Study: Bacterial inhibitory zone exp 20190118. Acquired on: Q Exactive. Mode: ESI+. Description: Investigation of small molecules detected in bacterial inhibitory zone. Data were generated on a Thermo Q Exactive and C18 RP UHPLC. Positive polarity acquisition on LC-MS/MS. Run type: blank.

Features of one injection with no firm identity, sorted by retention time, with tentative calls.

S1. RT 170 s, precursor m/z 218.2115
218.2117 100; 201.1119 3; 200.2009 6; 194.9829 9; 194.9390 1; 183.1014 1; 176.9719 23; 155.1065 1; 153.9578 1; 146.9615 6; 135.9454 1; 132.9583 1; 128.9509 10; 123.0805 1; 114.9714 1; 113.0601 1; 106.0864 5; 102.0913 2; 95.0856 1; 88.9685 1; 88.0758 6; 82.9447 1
Composition C12H28NO2+; not identified further.

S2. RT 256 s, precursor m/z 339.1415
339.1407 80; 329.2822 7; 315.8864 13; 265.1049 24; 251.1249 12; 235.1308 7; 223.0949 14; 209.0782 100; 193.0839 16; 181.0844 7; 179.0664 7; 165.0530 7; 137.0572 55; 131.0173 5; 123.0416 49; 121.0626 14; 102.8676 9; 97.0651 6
Ion C15H24NaO7+, likely [M+Na]+ of C15H24O7; structure open. (p = 0.86).
Assigned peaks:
- 339.1407: C15H24NaO7+ precursor
- 265.1049: C12H18NaO5+
- 251.1249: C12H20NaO4+
- 235.1308: C12H20NaO3+
- 223.0949: C10H16NaO4+
- 209.0782: C9H14NaO4+
- 193.0839: C9H14NaO3+
- 181.0844: C8H14NaO3+
- 165.0530: C7H10NaO3+
- 137.0572: C6H10NaO2+
- 121.0626: C6H10NaO+
- 97.0651: C6H9O+

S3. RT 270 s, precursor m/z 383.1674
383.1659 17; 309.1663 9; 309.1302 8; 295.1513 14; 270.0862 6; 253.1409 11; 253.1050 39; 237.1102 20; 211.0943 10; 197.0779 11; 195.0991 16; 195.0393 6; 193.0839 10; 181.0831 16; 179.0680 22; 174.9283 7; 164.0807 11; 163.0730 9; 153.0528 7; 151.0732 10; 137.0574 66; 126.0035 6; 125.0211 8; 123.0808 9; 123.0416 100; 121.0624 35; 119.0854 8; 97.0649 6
Ion C17H28NaO8+, likely [M+Na]+ of C17H28O8; structure open. (p = 0.82).
Assigned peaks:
- 383.1659: C17H28NaO8+ precursor
- 309.1663: C15H26NaO5+
- 309.1302: C14H22NaO6+
- 295.1513: C14H24NaO5+
- 253.1409: C12H22NaO4+
- 253.1050: C11H18NaO5+
- 237.1102: C11H18NaO4+
- 211.0943: C9H16NaO4+
- 197.0779: C8H14NaO4+
- 195.0991: C9H16NaO3+
- 193.0839: C9H14NaO3+
- 181.0831: C8H14NaO3+
- 179.0680: C8H12NaO3+
- 163.0730: C8H12NaO2+
- 153.0528: C6H10NaO3+
- 151.0732: C7H12NaO2+
- 137.0574: C6H10NaO2+
- 125.0211: C4H6NaO3+
- 121.0624: C6H10NaO+
- 119.0854: C9H11+
- 97.0649: C6H9O+

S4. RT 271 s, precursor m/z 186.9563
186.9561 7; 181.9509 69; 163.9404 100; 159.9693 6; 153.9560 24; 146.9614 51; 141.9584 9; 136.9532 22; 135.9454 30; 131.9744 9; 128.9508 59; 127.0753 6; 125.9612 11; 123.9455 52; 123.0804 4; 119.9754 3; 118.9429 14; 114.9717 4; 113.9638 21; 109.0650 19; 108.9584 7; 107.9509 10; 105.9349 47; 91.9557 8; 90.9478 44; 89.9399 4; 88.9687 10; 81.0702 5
Reads as inorganic or metal-containing ion. (p = 0.80)

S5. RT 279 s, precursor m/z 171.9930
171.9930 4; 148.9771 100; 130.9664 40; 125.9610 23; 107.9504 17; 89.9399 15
Reads as inorganic or metal-containing ion. (p = 0.80)

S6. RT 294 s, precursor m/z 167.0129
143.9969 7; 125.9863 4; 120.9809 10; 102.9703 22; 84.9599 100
Reads as inorganic or metal-containing ion. (p = 0.80)

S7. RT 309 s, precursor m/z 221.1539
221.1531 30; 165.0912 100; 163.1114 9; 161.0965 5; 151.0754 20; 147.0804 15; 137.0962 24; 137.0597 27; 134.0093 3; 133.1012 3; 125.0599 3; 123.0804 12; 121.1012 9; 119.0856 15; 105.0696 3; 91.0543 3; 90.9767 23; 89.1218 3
[M+H]+ of C14H20O2; best candidate, uncertain: 2,6-Di-tert-butyl-1,4-benzoquinone, CC(C)(C)C1=CC(=O)C=C(C(C)(C)C)C1=O. (p = 0.63).
Possible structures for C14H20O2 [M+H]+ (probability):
- 2,6-Di-tert-butyl-1,4-benzoquinone, CC(C)(C)C1=CC(=O)C=C(C(C)(C)C)C1=O: 0.63
- CC(C)(C)C1=CC(=O)C(C(C)(C)C)=CC1=O: 0.07
- 2,2,5,7,8-Pentamethyl-6-chromanol, Cc1c(C)c2c(c(C)c1O)CCC(C)(C)O2: 0.06
- 2,6-di(butan-2-yl)cyclohexa-2,5-diene-1,4-dione, CCC(C)C1=CC(=O)C=C(C(C)CC)C1=O: 0.04
- something else: 0.20
Assigned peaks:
- 221.1531: C14H21O2+ precursor
- 165.0912: C10H13O2+
- 163.1114: C11H15O+
- 161.0965: C11H13O+
- 151.0754: C9H11O2+
- 147.0804: C10H11O+
- 137.0962: C9H13O+
- 137.0597: C8H9O2+
- 121.1012: C9H13+
- 119.0856: C9H11+

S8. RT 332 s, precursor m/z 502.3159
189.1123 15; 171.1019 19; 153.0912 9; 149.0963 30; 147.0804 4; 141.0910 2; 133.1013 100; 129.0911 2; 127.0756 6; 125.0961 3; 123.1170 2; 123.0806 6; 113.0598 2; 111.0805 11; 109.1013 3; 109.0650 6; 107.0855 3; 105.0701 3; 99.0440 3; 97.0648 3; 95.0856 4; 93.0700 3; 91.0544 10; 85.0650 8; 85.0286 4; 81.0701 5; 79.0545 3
[M+NH4]+ of C29H40O6, probably CCCc1ccc(C2OC(C(O)CO)C3OC(c4ccc(CCC)cc4)OC(CCC)C3O2)cc1. Class: Benzene and substituted derivatives. (p = 0.79).
Possible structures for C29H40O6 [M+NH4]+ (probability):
- CCCc1ccc(C2OC(C(O)CO)C3OC(c4ccc(CCC)cc4)OC(CCC)C3O2)cc1: 0.79
- something else: 0.21
Assigned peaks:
- 189.1123: C9H17O4+
- 171.1019: C9H15O3+
- 153.0912: C9H13O2+
- 149.0963: C10H13O+
- 133.1013: C10H13+
- 127.0756: C7H11O2+
- 111.0805: C7H11O+
- 109.0650: C7H9O+
- 95.0856: C7H11+
- 91.0544: C7H7+ benzyl/tropylium
- 85.0650: C5H9O+
- 81.0701: C6H9+

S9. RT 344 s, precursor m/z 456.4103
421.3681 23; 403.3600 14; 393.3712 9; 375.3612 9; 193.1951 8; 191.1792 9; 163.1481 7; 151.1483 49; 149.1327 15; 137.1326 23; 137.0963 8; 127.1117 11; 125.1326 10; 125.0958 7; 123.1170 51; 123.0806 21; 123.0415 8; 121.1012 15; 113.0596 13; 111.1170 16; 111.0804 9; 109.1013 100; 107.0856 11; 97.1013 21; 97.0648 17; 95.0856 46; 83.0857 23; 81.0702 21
Small ions: 163.1481 C12H19+, 151.1483 C11H19+, 149.1327 C11H17+, 137.1326 C10H17+, 137.0963 C9H13O+, 125.1326 C9H17+, 123.1170 C9H15+, 121.1012 C9H13+, 111.1170 C8H15+, 109.1013 C8H13+, 107.0856 C8H11+, 97.1013 C7H13+, 95.0856 C7H11+, 83.0857 C6H11+, 81.0702 C6H9+.

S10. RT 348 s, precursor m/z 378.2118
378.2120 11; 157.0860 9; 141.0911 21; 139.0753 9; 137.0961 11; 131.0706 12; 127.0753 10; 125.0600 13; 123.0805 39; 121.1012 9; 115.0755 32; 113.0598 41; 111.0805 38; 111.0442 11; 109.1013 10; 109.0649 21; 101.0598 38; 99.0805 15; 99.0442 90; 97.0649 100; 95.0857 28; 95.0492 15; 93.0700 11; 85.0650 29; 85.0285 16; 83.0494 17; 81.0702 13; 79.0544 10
Tentative composition C17H32NO8+. (p = 0.67).
Assigned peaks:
- 378.2120: C17H32NO8+ precursor
- 157.0860: C8H13O3+
- 141.0911: C8H13O2+
- 139.0753: C8H11O2+
- 137.0961: C9H13O+
- 131.0706: C6H11O3+
- 127.0753: C7H11O2+
- 125.0600: C7H9O2+
- 121.1012: C9H13+
- 115.0755: C6H11O2+
- 113.0598: C6H9O2+
- 111.0805: C7H11O+
- 111.0442: C6H7O2+
- 109.1013: C8H13+
- 109.0649: C7H9O+
- 101.0598: C5H9O2+
- 99.0805: C6H11O+
- 99.0442: C5H7O2+
- 97.0649: C6H9O+
- 95.0857: C7H11+
- 95.0492: C6H7O+
- 93.0700: C7H9+
- 85.0650: C5H9O+
- 85.0285: C4H5O2+
- 83.0494: C5H7O+
- 81.0702: C6H9+
- 79.0544: C6H7+

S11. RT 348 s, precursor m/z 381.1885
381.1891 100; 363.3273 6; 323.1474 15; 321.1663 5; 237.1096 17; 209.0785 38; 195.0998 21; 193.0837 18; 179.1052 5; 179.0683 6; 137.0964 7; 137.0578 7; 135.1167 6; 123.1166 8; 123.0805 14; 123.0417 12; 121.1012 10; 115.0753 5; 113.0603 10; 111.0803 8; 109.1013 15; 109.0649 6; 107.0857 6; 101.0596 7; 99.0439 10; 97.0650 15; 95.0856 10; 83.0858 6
Ion C18H30NaO7+, likely [M+Na]+ of C18H30O7; structure open. (p = 0.88).
Assigned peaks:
- 381.1891: C18H30NaO7+ precursor
- 321.1663: C16H26NaO5+
- 237.1096: C11H18NaO4+
- 209.0785: C9H14NaO4+
- 195.0998: C9H16NaO3+
- 193.0837: C9H14NaO3+
- 179.1052: C9H16NaO2+
- 179.0683: C8H12NaO3+
- 137.0964: C9H13O+
- 137.0578: C6H10NaO2+
- 135.1167: C10H15+
- 123.1166: C9H15+
- 121.1012: C9H13+
- 115.0753: C6H11O2+
- 113.0603: C6H9O2+
- 111.0803: C7H11O+
- 109.1013: C8H13+
- 109.0649: C7H9O+
- 107.0857: C8H11+
- 101.0596: C5H9O2+
- 99.0439: C5H7O2+
- 97.0650: C6H9O+
- 95.0856: C7H11+
- 83.0858: C6H11+

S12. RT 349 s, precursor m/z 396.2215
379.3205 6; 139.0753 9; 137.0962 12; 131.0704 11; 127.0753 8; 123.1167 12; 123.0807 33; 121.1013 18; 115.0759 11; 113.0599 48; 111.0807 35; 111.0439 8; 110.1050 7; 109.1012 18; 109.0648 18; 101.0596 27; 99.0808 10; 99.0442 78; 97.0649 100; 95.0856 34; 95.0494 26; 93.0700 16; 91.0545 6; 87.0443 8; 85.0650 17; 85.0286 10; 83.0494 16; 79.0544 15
Tentative composition C17H34NO9+. Another ion of the same compound would help confirm this. (p = 0.75).
Assigned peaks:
- 139.0753: C8H11O2+
- 137.0962: C9H13O+
- 131.0704: C6H11O3+
- 127.0753: C7H11O2+
- 123.1167: C9H15+
- 121.1013: C9H13+
- 115.0759: C6H11O2+
- 113.0599: C6H9O2+
- 111.0807: C7H11O+
- 111.0439: C6H7O2+
- 109.1012: C8H13+
- 109.0648: C7H9O+
- 101.0596: C5H9O2+
- 99.0808: C6H11O+
- 99.0442: C5H7O2+
- 97.0649: C6H9O+
- 95.0856: C7H11+
- 95.0494: C6H7O+
- 93.0700: C7H9+
- 91.0545: C7H7+
- 87.0443: C4H7O2+
- 85.0650: C5H9O+
- 85.0286: C4H5O2+
- 83.0494: C5H7O+
- 79.0544: C6H7+

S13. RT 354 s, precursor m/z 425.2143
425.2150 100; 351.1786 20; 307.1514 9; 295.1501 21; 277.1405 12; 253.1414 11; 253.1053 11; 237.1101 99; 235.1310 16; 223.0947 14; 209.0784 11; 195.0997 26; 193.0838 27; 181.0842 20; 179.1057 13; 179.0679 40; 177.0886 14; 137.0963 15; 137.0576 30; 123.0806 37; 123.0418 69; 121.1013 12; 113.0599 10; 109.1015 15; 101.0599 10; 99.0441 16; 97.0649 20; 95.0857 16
Ion C20H34NaO8+, likely [M+Na]+ of C20H34O8; structure open. (p = 0.89).
Assigned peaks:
- 425.2150: C20H34NaO8+ precursor
- 307.1514: C15H24NaO5+
- 295.1501: C14H24NaO5+
- 277.1405: C14H22NaO4+
- 253.1414: C12H22NaO4+
- 253.1053: C11H18NaO5+
- 237.1101: C11H18NaO4+
- 235.1310: C12H20NaO3+
- 223.0947: C10H16NaO4+
- 209.0784: C9H14NaO4+
- 195.0997: C9H16NaO3+
- 193.0838: C9H14NaO3+
- 181.0842: C8H14NaO3+
- 179.0679: C8H12NaO3+
- 177.0886: C9H14NaO2+
- 137.0963: C9H13O+
- 137.0576: C6H10NaO2+
- 121.1013: C9H13+
- 113.0599: C6H9O2+
- 109.1015: C8H13+
- 101.0599: C5H9O2+
- 99.0441: C5H7O2+
- 97.0649: C6H9O+
- 95.0857: C7H11+

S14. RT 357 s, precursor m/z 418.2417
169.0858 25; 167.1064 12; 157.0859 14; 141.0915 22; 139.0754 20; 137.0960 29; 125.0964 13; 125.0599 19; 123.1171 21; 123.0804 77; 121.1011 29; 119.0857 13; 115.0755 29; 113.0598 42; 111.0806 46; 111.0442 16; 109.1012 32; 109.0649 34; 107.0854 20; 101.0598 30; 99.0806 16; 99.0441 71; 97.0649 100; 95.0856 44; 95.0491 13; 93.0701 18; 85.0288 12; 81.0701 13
Tentative composition C20H36NO8+. (p = 0.77).
Assigned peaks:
- 169.0858: C9H13O3+
- 167.1064: C10H15O2+
- 157.0859: C8H13O3+
- 141.0915: C8H13O2+
- 139.0754: C8H11O2+
- 137.0960: C9H13O+
- 125.0964: C8H13O+
- 125.0599: C7H9O2+
- 123.1171: C9H15+
- 121.1011: C9H13+
- 119.0857: C9H11+
- 115.0755: C6H11O2+
- 113.0598: C6H9O2+
- 111.0806: C7H11O+
- 111.0442: C6H7O2+
- 109.1012: C8H13+
- 109.0649: C7H9O+
- 107.0854: C8H11+
- 101.0598: C5H9O2+
- 99.0806: C6H11O+
- 99.0441: C5H7O2+
- 97.0649: C6H9O+
- 95.0856: C7H11+
- 95.0491: C6H7O+
- 93.0701: C7H9+
- 85.0288: C4H5O2+
- 81.0701: C6H9+

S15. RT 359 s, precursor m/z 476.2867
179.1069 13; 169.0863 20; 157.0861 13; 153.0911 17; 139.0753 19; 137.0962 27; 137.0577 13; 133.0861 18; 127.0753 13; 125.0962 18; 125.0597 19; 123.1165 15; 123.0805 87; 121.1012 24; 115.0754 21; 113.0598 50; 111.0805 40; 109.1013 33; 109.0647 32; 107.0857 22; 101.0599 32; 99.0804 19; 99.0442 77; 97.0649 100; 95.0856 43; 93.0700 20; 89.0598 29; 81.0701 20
Tentative composition C23H42NO9+. (p = 0.55).
Assigned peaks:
- 179.1069: C11H15O2+
- 169.0863: C9H13O3+
- 157.0861: C8H13O3+
- 153.0911: C9H13O2+
- 139.0753: C8H11O2+
- 137.0962: C9H13O+
- 133.0861: C6H13O3+
- 127.0753: C7H11O2+
- 125.0962: C8H13O+
- 125.0597: C7H9O2+
- 123.1165: C9H15+
- 121.1012: C9H13+
- 115.0754: C6H11O2+
- 113.0598: C6H9O2+
- 111.0805: C7H11O+
- 109.1013: C8H13+
- 109.0647: C7H9O+
- 107.0857: C8H11+
- 101.0599: C5H9O2+
- 99.0804: C6H11O+
- 99.0442: C5H7O2+
- 97.0649: C6H9O+
- 95.0856: C7H11+
- 93.0700: C7H9+
- 89.0598: C4H9O2+
- 81.0701: C6H9+

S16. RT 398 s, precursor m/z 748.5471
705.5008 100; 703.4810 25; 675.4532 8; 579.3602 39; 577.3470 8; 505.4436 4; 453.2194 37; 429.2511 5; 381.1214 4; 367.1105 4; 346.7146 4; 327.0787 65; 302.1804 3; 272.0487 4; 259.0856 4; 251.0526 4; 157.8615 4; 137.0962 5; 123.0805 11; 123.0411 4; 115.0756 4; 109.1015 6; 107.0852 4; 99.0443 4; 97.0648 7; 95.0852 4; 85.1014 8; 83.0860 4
Small ions: 137.0962 C9H13O+, 109.1015 C8H13+, 85.1014 C6H13+.

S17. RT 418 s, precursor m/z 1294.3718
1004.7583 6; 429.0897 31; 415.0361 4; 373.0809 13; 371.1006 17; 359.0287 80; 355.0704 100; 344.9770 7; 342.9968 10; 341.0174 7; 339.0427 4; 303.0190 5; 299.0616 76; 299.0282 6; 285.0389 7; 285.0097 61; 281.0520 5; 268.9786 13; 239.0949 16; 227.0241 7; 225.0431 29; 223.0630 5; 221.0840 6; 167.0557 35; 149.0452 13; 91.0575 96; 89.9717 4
Reads as siloxane background ion. (p = 0.95)

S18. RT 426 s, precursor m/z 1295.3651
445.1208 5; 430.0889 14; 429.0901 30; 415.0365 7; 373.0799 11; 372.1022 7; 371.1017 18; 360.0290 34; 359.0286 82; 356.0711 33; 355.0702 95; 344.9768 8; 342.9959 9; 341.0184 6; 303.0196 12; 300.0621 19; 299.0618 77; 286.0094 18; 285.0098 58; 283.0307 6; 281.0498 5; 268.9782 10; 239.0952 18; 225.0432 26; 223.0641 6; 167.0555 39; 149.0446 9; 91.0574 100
Reads as siloxane background ion. (p = 0.95)

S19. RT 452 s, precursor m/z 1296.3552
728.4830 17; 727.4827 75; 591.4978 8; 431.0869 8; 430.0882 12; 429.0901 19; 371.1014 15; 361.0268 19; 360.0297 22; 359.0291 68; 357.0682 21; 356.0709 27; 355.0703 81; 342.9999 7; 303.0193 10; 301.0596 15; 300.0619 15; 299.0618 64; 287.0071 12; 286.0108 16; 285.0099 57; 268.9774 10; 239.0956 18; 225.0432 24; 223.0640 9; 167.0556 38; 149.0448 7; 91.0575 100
Reads as siloxane background ion. (p = 0.95)

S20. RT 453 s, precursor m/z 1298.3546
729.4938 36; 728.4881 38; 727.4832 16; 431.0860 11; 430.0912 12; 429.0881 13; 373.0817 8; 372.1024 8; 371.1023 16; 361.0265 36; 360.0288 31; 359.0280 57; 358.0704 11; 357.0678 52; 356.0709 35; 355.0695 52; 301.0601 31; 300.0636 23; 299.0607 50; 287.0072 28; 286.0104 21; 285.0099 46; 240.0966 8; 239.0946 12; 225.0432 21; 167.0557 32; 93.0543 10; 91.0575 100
Reads as siloxane background ion. (p = 0.95)
